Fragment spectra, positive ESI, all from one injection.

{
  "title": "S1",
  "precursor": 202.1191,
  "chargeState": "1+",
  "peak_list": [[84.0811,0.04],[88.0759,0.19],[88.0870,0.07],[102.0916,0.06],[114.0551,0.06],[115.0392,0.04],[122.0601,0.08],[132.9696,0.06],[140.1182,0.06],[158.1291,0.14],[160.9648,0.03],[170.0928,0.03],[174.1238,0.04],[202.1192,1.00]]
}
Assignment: Ion C8H16N3O3+, likely [M+H]+ of C8H15N3O3; structure open. RT 0.5 min.
Peak assignments: m/z 84.0811 C5H10N+; m/z 88.0759 C4H10NO+; m/z 88.0870 C3H10N3+; m/z 102.0916 C5H12NO+; m/z 114.0551 C5H8NO2+; m/z 115.0392 C5H7O3+; m/z 122.0601 C7H8NO+; m/z 140.1182 C7H14N3+; m/z 158.1291 C7H16N3O+; m/z 170.0928 C7H12N3O2+; m/z 174.1238 C7H16N3O2+; m/z 202.1192 C8H16N3O3+ precursor

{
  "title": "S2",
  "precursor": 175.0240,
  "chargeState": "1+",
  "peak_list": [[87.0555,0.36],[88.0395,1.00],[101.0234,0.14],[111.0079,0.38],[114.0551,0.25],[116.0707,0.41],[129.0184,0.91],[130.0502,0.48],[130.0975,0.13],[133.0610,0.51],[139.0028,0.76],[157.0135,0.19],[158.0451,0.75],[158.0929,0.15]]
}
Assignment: Ion formula C6H7O6+; adduct and structure open. Possibly formed in the source. Some main peaks are unassigned, so the spectrum may be mixed. RT 0.5 min.

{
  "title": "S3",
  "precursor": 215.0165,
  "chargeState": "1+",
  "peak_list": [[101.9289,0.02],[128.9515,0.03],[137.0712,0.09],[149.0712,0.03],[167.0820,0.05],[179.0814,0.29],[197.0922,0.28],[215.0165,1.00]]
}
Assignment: Ion formula C6H8NaO7+; adduct and structure open. Another ion of the same compound would help confirm this. RT 0.5 min.

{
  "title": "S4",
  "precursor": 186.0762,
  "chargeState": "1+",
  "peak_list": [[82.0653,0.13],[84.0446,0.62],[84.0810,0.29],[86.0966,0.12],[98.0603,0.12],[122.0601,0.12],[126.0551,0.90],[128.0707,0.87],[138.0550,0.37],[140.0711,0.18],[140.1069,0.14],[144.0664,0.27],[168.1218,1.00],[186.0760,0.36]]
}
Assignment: Ion formula C8H12NO4+; adduct and structure open. RT 0.6 min.
Peak assignments: m/z 82.0653 C5H8N+; m/z 84.0446 C4H6NO+; m/z 84.0810 C5H10N+; m/z 86.0966 C5H12N+; m/z 98.0603 C5H8NO+; m/z 122.0601 C7H8NO+; m/z 126.0551 C6H8NO2+; m/z 128.0707 C6H10NO2+; m/z 138.0550 C7H8NO2+; m/z 140.0711 C7H10NO2+; m/z 144.0664 C6H10NO3+; m/z 186.0760 C8H12NO4+ precursor

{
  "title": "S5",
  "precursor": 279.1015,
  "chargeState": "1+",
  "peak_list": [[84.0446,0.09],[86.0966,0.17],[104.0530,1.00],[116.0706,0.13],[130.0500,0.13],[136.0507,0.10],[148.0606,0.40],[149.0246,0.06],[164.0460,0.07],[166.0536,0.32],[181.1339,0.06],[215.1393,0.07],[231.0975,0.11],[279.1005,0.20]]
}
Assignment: Tentatively Met-Glu, CSCCC(N)C(=O)NC(CCC(=O)O)C(=O)O or a related isomer (C10H18N2O5S, [M+H]+). RT 0.6 min.
Chance of each structure for C10H18N2O5S [M+H]+: Met-Glu, CSCCC(N)C(=O)NC(CCC(=O)O)C(=O)O (0.57); something else (0.43)
Peak assignments: m/z 84.0446 C4H6NO+; m/z 86.0966 C5H12N+; m/z 104.0530 C4H10NS+; m/z 116.0706 C5H10NO2+; m/z 130.0500 C5H8NO3+; m/z 148.0606 C5H10NO4+; m/z 166.0536 C5H12NO3S+; m/z 181.1339 C10H17N2O+; m/z 215.1393 C10H19N2O3+; m/z 231.0975 C9H15N2O5+; m/z 279.1005 C10H19N2O5S+ precursor

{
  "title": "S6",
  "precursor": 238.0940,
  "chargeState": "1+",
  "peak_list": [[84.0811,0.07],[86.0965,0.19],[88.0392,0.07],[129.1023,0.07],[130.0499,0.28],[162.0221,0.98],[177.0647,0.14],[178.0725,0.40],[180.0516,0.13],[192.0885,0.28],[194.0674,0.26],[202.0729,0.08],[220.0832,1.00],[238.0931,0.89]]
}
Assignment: Best ion formula, uncertain: C9H12N5O3+. This spectrum alone may not be enough to confirm it. RT 0.6 min.
Chance of each structure for C9H11N5O3 [M+H]+: Biopterin, CC(O)C(O)c1cnc2[nH]c(=N)nc(O)c2n1 (0.46); 7-[(1R,2S)-1,2-dihydroxypropyl]-2-imino-4aH-pteridin-4-one, CC(O)C(O)C1=NC2=NC(=N)NC(=O)C2N=C1 (0.11); something else (0.43)
Peak assignments: m/z 84.0811 C5H10N+; m/z 88.0392 C3H6NO2+; m/z 130.0499 C5H8NO3+; m/z 177.0647 C7H7N5O+•; m/z 178.0725 C7H8N5O+; m/z 180.0516 C6H6N5O2+; m/z 192.0885 C8H10N5O+; m/z 194.0674 C7H8N5O2+; m/z 202.0729 C9H8N5O+; m/z 220.0832 C9H10N5O2+; m/z 238.0931 C9H12N5O3+ precursor

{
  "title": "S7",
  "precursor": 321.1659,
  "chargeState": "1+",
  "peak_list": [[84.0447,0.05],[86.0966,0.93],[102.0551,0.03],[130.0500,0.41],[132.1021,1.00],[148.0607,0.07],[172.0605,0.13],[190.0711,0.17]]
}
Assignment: By mass alone: 148.0607 C5H10NO4+, 132.1021 C6H14NO2+, 130.0500 C5H8NO3+, 86.0966 C5H12N+. RT 0.6 min.

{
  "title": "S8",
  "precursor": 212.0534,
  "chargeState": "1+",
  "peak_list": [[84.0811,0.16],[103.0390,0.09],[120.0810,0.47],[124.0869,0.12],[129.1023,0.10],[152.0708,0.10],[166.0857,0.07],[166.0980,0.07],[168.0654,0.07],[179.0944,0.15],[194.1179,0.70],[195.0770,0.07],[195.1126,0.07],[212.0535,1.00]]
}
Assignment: Ion formula C7H11NNaO5+; adduct and structure open. Another ion of the same compound would help confirm this. RT 0.6 min.

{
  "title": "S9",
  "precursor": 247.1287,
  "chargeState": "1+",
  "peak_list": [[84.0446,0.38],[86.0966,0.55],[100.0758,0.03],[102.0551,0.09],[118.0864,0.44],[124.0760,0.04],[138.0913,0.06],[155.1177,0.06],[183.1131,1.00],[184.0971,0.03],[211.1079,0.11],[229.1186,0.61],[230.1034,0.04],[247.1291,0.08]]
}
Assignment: Tentatively H-glu-val-oh, CC(C)C(NC(=O)C(N)CCC(=O)O)C(=O)O or a related isomer (C10H18N2O5, [M+H]+). Likely class: Carboxylic acids and derivatives. RT 0.6 min.
Chance of each structure for C10H18N2O5 [M+H]+: H-glu-val-oh, CC(C)C(NC(=O)C(N)CCC(=O)O)C(=O)O (0.54); something else (0.46)
Peak assignments: m/z 84.0446 C4H6NO+; m/z 86.0966 C5H12N+; m/z 102.0551 C4H8NO2+; m/z 118.0864 C5H12NO2+; m/z 138.0913 C8H12NO+; m/z 155.1177 C8H15N2O+; m/z 183.1131 C9H15N2O2+; m/z 211.1079 C10H15N2O3+; m/z 229.1186 C10H17N2O4+; m/z 247.1291 C10H19N2O5+ precursor

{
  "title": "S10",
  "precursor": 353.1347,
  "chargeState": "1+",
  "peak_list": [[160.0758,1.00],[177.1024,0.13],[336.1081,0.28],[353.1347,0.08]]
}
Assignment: Tentatively Serotonin glucuronide, NCCc1c[nH]c2ccc(OC3OC(C(=O)O)C(O)C(O)C3O)cc12 or a related isomer (C16H20N2O7, [M+H]+). RT 0.7 min.
Chance of each structure for C16H20N2O7 [M+H]+: Serotonin glucuronide, NCCc1c[nH]c2ccc(OC3OC(C(=O)O)C(O)C(O)C3O)cc12 (0.22); something else (0.78)
Peak assignments: m/z 160.0758 C10H10NO+; m/z 177.1024 C10H13N2O+; m/z 336.1081 C16H18NO7+; m/z 353.1347 C16H21N2O7+ precursor

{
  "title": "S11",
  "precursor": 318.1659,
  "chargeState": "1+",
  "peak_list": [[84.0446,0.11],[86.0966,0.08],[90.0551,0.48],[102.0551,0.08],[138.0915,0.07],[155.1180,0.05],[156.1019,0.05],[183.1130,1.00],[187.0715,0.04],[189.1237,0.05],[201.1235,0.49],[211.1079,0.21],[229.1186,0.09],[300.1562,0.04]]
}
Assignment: Tentatively Glu-Val-Ala, CC(NC(=O)C(NC(=O)C(N)CCC(=O)O)C(C)C)C(=O)O or a related isomer (C13H23N3O6, [M+H]+). RT 0.7 min.
Chance of each structure for C13H23N3O6 [M+H]+: Glu-Val-Ala, CC(NC(=O)C(NC(=O)C(N)CCC(=O)O)C(C)C)C(=O)O (0.24); something else (0.76)
Peak assignments: m/z 84.0446 C4H6NO+; m/z 86.0966 C5H12N+; m/z 90.0551 C3H8NO2+; m/z 102.0551 C4H8NO2+; m/z 138.0915 C8H12NO+; m/z 155.1180 C8H15N2O+; m/z 156.1019 C8H14NO2+; m/z 183.1130 C9H15N2O2+; m/z 189.1237 C8H17N2O3+; m/z 201.1235 C9H17N2O3+; m/z 211.1079 C10H15N2O3+; m/z 229.1186 C10H17N2O4+

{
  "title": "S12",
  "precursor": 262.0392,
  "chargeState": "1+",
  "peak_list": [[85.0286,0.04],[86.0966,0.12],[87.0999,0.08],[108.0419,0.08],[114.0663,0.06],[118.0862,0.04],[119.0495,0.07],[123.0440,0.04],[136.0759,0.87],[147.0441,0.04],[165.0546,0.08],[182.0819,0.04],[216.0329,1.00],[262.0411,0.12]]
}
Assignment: [M+H]+ of C9H11NO6S, probably tyrosine O-sulfate, NC(Cc1ccc(OS(=O)(=O)O)cc1)C(=O)O. Likely class: Carboxylic acids and derivatives. RT 0.7 min.
Chance of each structure for C9H11NO6S [M+H]+: tyrosine O-sulfate, NC(Cc1ccc(OS(=O)(=O)O)cc1)C(=O)O (0.75); something else (0.25)
Peak assignments: m/z 85.0286 C4H5O2+; m/z 119.0495 C8H7O+; m/z 123.0440 C7H7O2+; m/z 136.0759 C8H10NO+ tyrosine immonium; m/z 165.0546 C9H9O3+; m/z 182.0819 C9H12NO3+; m/z 216.0329 C8H10NO4S+; m/z 262.0411 C9H12NO6S+ precursor

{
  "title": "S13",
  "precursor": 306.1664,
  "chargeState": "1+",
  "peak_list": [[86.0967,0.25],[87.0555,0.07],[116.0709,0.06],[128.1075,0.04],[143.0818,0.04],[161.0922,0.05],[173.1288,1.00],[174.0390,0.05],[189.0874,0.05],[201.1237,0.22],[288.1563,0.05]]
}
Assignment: Ion C12H24N3O6+, likely [M+H]+ of C12H23N3O6; structure open. Likely class: Polypeptides. RT 0.7 min.
Chance of each structure for C12H23N3O6 [M+H]+: Ser-Leu-Ser, CC(C)CC(NC(=O)C(N)CO)C(=O)NC(CO)C(=O)O (0.16); Ser-Ile-Ser, CCC(C)C(NC(=O)C(N)CO)C(=O)NC(CO)C(=O)O (0.04); something else (0.80)
Peak assignments: m/z 86.0967 C5H12N+; m/z 87.0555 C3H7N2O+; m/z 116.0709 C5H10NO2+; m/z 161.0922 C6H13N2O3+; m/z 173.1288 C8H17N2O2+; m/z 189.0874 C7H13N2O4+; m/z 201.1237 C9H17N2O3+; m/z 288.1563 C12H22N3O5+

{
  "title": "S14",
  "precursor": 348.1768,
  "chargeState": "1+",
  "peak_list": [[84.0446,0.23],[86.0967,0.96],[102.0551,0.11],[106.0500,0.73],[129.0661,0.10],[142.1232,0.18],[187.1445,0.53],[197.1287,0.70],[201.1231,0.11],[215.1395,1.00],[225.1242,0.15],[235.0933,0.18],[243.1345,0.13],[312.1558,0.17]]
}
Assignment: Tentatively Glu-Leu-Ser, CC(C)CC(NC(=O)C(N)CCC(=O)O)C(=O)NC(CO)C(=O)O or a related isomer (C14H25N3O7, [M+H]+). Likely class: Polypeptides. RT 0.7 min.
Chance of each structure for C14H25N3O7 [M+H]+: Glu-Leu-Ser, CC(C)CC(NC(=O)C(N)CCC(=O)O)C(=O)NC(CO)C(=O)O (0.04); Leu-Glu-Ser, CC(C)CC(N)C(=O)NC(CCC(=O)O)C(=O)NC(CO)C(=O)O (0.04); Ile-Glu-Ser, CCC(C)C(N)C(=O)NC(CCC(=O)O)C(=O)NC(CO)C(=O)O (0.04); something else (0.88)
Peak assignments: m/z 84.0446 C4H6NO+; m/z 86.0967 C5H12N+; m/z 102.0551 C4H8NO2+; m/z 106.0500 C3H8NO3+; m/z 129.0661 C5H9N2O2+; m/z 142.1232 C8H16NO+; m/z 187.1445 C9H19N2O2+; m/z 197.1287 C10H17N2O2+; m/z 201.1231 C9H17N2O3+; m/z 215.1395 C10H19N2O3+; m/z 225.1242 C11H17N2O3+; m/z 235.0933 C8H15N2O6+; m/z 243.1345 C11H19N2O4+; m/z 312.1558 C14H22N3O5+

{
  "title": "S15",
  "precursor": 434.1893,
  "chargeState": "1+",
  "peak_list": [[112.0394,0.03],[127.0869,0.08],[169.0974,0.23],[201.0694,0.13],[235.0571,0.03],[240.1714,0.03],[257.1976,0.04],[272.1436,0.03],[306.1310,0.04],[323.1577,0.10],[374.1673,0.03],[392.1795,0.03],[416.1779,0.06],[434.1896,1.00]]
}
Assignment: Ion C17H32N5O4S2+, likely [M+H]+ of C17H31N5O4S2; structure open. Likely class: Carboxylic acids and derivatives. RT 0.8 min.
Peak assignments: m/z 112.0394 C5H6NO2+; m/z 127.0869 C6H11N2O+; m/z 169.0974 C8H13N2O2+; m/z 240.1714 C12H22N3O2+; m/z 257.1976 C12H25N4O2+; m/z 272.1436 C12H22N3O2S+; m/z 306.1310 C12H24N3O2S2+; m/z 323.1577 C12H27N4O2S2+; m/z 374.1673 C15H28N5O2S2+; m/z 392.1795 C15H30N5O3S2+; m/z 416.1779 C17H30N5O3S2+; m/z 434.1896 C17H32N5O4S2+ precursor

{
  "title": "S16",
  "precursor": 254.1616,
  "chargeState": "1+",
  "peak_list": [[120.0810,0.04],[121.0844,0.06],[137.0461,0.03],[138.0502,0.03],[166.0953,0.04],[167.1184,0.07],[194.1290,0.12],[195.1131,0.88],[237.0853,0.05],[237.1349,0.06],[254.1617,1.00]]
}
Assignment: Tentatively Verpacamide A, NC(N)=NCCCC1NC(=O)C2CCCN2C1=O or a related isomer (C11H19N5O2, [M+H]+). Likely class: Carboxylic acids and derivatives. RT 0.8 min.
Chance of each structure for C11H19N5O2 [M+H]+: Verpacamide A, NC(N)=NCCCC1NC(=O)C2CCCN2C1=O (0.58); something else (0.42)
Peak assignments: m/z 120.0810 C8H10N+; m/z 167.1184 C9H15N2O+; m/z 194.1290 C10H16N3O+; m/z 195.1131 C10H15N2O2+; m/z 237.1349 C11H17N4O2+; m/z 254.1617 C11H20N5O2+ precursor

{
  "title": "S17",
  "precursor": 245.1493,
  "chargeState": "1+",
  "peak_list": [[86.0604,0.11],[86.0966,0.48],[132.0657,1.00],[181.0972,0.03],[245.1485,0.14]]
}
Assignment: Tentatively CC(C)CC(N)C(=O)N1CC(O)CC1C(=O)O or a related isomer (C11H20N2O4, [M+H]+). Likely class: Carboxylic acids and derivatives. RT 0.8 min.
Chance of each structure for C11H20N2O4 [M+H]+: CC(C)CC(N)C(=O)N1CC(O)CC1C(=O)O (0.70); isoleucyl-hydroxyproline, CCC(C)C(N)C(=O)N1CC(O)CC1C(=O)O (0.13); something else (0.17)
Peak assignments: m/z 86.0604 C4H8NO+; m/z 86.0966 C5H12N+; m/z 132.0657 C5H10NO3+; m/z 245.1485 C11H21N2O4+ precursor

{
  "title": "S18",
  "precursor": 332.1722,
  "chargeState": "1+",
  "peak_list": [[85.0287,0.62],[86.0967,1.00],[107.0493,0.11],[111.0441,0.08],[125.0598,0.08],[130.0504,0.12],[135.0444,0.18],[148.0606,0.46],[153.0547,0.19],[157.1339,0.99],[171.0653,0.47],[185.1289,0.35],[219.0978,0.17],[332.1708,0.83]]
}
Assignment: Tentatively the lipid CAR 8:2;O3 (C15H25NO7, [M+H]+). RT 0.8 min.
Peak assignments: m/z 85.0287 C4H5O2+; m/z 86.0967 C5H12N+; m/z 107.0493 C7H7O+; m/z 111.0441 C6H7O2+; m/z 125.0598 C7H9O2+; m/z 130.0504 C5H8NO3+; m/z 135.0444 C8H7O2+; m/z 148.0606 C5H10NO4+; m/z 153.0547 C8H9O3+; m/z 171.0653 C8H11O4+; m/z 332.1708 C15H26NO7+ precursor

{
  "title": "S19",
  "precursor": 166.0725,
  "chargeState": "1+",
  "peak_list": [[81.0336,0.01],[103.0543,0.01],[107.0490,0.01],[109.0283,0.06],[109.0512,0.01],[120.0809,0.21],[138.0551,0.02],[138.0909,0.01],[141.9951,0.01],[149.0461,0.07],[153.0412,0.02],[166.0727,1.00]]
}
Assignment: Best ion formula, uncertain: C6H8N5O+. RT 0.8 min.

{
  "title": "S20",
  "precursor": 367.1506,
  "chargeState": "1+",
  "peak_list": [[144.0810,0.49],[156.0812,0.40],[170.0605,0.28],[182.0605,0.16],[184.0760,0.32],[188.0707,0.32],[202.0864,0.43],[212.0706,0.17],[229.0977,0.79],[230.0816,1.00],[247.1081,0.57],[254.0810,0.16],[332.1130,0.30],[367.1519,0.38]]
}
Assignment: Ranked ion formulas (unconfirmed): C17H23N2O7+ (96% of fragment height). If right, neutral C17H22N2O7, [M+H]+. If C17H23N2O7+: peaks explained: 332.1130 C17H18NO6+, 254.0810 C15H12NO3+, 247.1081 C13H15N2O3+, 230.0816 C13H12NO3+, 229.0977 C13H13N2O2+, 202.0864 C12H12NO2+, 188.0707 C11H10NO2+, 184.0760 C12H10NO+, 182.0605 C12H8NO+, 170.0605 C11H8NO+, 156.0812 C11H10N+, 144.0810 C10H10N+. Losses from the precursor: H2O + NH3 to 332.1130. RT 0.8 min.

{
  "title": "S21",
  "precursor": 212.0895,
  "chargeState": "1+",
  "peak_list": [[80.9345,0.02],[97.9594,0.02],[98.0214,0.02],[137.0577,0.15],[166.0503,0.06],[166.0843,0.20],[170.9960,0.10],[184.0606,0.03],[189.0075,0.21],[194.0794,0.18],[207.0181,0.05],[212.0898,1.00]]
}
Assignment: Ion C8H15NNaO4+, likely [M+Na]+ of C8H15NO4; structure open. Likely class: Carboxylic acids and derivatives. Another ion of the same compound would help confirm this. RT 0.8 min.
Peak assignments: m/z 98.0214 C2H5NNaO2+; m/z 137.0577 C6H10NaO2+; m/z 166.0843 C7H13NNaO2+; m/z 194.0794 C8H13NNaO3+; m/z 212.0898 C8H15NNaO4+ precursor

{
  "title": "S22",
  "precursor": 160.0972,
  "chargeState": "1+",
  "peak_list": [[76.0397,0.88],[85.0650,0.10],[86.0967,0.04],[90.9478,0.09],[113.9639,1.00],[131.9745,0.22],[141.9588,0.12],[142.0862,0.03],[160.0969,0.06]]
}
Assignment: Ion C7H14NO3+, likely [M+H]+ of C7H13NO3; structure open. Some main peaks are unassigned, so the spectrum may be mixed. RT 1.6 min.

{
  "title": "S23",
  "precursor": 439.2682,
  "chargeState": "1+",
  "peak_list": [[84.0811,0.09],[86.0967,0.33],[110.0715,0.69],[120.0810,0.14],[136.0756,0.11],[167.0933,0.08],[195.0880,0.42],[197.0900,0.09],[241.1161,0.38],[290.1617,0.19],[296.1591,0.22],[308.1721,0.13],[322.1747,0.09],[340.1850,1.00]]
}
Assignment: By mass alone: 167.0933 C7H11N4O+, 136.0756 C8H10NO+, 120.0810 C8H10N+, 110.0715 C5H8N3+, 86.0967 C5H12N+, 84.0811 C5H10N+. RT 2.1 min.

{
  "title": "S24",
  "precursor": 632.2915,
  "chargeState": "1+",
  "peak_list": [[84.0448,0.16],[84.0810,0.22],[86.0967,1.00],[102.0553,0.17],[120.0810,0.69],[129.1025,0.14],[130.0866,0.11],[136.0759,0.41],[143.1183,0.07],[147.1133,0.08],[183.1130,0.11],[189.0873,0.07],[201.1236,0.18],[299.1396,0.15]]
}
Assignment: By mass alone: 147.1133 C6H15N2O2+, 143.1183 C7H15N2O+, 136.0759 C8H10NO+, 130.0866 C6H12NO2+, 129.1025 C6H13N2O+, 120.0810 C8H10N+, 102.0553 C4H8NO2+, 86.0967 C5H12N+, 84.0810 C5H10N+, 84.0448 C4H6NO+. RT 2.1 min.

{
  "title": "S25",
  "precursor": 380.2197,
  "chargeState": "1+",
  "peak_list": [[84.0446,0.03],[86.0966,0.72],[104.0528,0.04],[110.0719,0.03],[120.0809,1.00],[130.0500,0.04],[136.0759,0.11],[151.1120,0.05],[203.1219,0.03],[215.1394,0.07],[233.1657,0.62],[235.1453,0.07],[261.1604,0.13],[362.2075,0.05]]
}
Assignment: Tentatively Leu-Phe-Thr, CC(C)CC(N)C(=O)NC(Cc1ccccc1)C(=O)NC(C(=O)O)C(C)O or a related isomer (C19H29N3O5, [M+H]+). Likely class: Polypeptides. RT 2.1 min.
Chance of each structure for C19H29N3O5 [M+H]+: Ile-Phe-Thr, CCC(C)C(N)C(=O)NC(Cc1ccccc1)C(=O)NC(C(=O)O)C(C)O (0.22); Leu-Phe-Thr, CC(C)CC(N)C(=O)NC(Cc1ccccc1)C(=O)NC(C(=O)O)C(C)O (0.19); something else (0.59)
Peak assignments: m/z 86.0966 C5H12N+; m/z 120.0809 C8H10N+; m/z 136.0759 C8H10NO+; m/z 151.1120 C10H15O+; m/z 215.1394 C10H19N2O3+; m/z 233.1657 C14H21N2O+; m/z 235.1453 C13H19N2O2+; m/z 261.1604 C15H21N2O2+; m/z 362.2075 C19H28N3O4+

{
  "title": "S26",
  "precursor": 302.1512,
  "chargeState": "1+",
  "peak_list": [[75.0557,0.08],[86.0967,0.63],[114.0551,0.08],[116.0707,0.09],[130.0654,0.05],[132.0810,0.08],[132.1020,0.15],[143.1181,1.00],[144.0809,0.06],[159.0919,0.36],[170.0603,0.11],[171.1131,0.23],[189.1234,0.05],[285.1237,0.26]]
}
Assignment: Likely trp-pro, NC(Cc1c[nH]c2ccccc12)C(=O)N1CCCC1C(=O)O or a close isomer (C16H19N3O3, [M+H]+). Likely class: Carboxylic acids and derivatives. RT 2.2 min.
Chance of each structure for C16H19N3O3 [M+H]+: trp-pro, NC(Cc1c[nH]c2ccccc12)C(=O)N1CCCC1C(=O)O (0.78); something else (0.22)
Peak assignments: m/z 75.0557 C2H7N2O+; m/z 86.0967 C5H12N+; m/z 114.0551 C5H8NO2+; m/z 116.0707 C5H10NO2+; m/z 130.0654 C9H8N+; m/z 132.0810 C9H10N+; m/z 132.1020 C6H14NO2+; m/z 143.1181 C7H15N2O+; m/z 144.0809 C10H10N+; m/z 159.0919 C10H11N2+; m/z 170.0603 C11H8NO+; m/z 171.1131 C8H15N2O2+; m/z 285.1237 C16H17N2O3+

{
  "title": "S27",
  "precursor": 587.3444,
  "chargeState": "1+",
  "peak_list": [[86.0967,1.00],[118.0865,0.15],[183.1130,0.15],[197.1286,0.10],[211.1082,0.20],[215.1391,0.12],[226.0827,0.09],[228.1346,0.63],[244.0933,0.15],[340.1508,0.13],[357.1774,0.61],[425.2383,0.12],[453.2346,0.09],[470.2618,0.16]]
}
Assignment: By mass alone: 118.0865 C5H12NO2+, 86.0967 C5H12N+. RT 2.2 min.

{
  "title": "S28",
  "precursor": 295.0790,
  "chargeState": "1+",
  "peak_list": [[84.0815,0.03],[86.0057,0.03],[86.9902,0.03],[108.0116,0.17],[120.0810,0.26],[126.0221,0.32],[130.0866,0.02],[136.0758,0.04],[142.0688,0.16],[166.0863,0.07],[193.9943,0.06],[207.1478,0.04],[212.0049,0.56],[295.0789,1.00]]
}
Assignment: Ion C10H19N2O4S2+, likely [M+H]+ of C10H18N2O4S2; structure open. Likely class: Carboxylic acids and derivatives. RT 2.2 min.
Chance of each structure for C10H18N2O4S2 [M+H]+: CCC(C)C1=NC(C(=O)NCCS(=O)(=O)O)CS1 (0.48); something else (0.52)
Peak assignments: m/z 84.0815 C5H10N+; m/z 86.0057 C3H4NS+; m/z 86.9902 C3H3OS+; m/z 108.0116 C2H6NO2S+; m/z 120.0810 C8H10N+; m/z 126.0221 C2H8NO3S+; m/z 130.0866 C6H12NO2+; m/z 136.0758 C8H10NO+; m/z 142.0688 C7H12NS+; m/z 166.0863 C9H12NO2+; m/z 193.9943 C5H8NO3S2+; m/z 212.0049 C5H10NO4S2+; m/z 295.0789 C10H19N2O4S2+ precursor

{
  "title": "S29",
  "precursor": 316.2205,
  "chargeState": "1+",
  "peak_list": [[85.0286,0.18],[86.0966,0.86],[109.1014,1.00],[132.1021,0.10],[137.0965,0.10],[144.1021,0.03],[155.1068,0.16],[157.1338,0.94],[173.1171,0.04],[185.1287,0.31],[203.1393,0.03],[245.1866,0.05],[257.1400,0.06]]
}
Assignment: By mass alone: 132.1021 C6H14NO2+, 109.1014 C8H13+, 86.0966 C5H12N+, 85.0286 C4H5O2+. RT 2.2 min.

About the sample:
Source: Mus musculus
Acquired on: Q Exactive
Preparation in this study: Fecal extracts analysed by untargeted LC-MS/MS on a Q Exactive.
Sample metadata: treatment: BSH active (BSH+); material: feces; medium: high-fat diet
Study: BSH diet mouse fecal QE
Keywords: bile, bile salt hydrolase, diet, fecal
